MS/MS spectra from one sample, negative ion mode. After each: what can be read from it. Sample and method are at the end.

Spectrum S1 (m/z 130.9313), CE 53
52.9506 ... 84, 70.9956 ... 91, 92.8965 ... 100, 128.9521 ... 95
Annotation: Likely inorganic or metal-containing ion. (p = 0.65) The spectrum may be mixed. RT = 31.8 min

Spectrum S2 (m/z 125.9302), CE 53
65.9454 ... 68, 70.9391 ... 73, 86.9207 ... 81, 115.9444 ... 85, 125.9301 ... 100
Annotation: Likely inorganic or metal-containing ion. (p = 0.65). RT = 31.4 min

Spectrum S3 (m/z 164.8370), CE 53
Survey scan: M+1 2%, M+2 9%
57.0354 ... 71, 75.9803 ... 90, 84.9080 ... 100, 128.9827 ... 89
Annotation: Likely inorganic or metal-containing ion. (p = 0.65). RT = 30.6 min

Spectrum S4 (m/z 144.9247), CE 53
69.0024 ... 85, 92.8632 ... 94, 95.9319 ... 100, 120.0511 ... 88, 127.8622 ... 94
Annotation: Likely inorganic or metal-containing ion. (p = 0.65) The spectrum may be mixed. RT = 29.9 min

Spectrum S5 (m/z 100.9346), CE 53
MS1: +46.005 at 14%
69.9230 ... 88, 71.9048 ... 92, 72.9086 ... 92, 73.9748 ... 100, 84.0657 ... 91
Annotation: Likely inorganic or metal-containing ion. (p = 0.65). RT = 31.6 min

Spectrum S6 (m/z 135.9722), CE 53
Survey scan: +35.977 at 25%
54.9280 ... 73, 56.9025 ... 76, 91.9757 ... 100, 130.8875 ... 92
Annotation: Likely inorganic or metal-containing ion. (p = 0.65). RT = 29.7 min

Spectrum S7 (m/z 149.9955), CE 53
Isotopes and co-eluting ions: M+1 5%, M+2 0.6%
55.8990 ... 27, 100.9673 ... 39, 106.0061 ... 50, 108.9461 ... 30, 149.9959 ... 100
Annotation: Likely inorganic or metal-containing ion. (p = 0.65). RT = 31.7 min

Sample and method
Organism: Rattus norvegicus
Acquired on: Thermo Q Exactive Orbitrap
Material: serum
Treatment: vehicle (saline)
Health: control (group housed)
Time: 3 weeks treatment
Run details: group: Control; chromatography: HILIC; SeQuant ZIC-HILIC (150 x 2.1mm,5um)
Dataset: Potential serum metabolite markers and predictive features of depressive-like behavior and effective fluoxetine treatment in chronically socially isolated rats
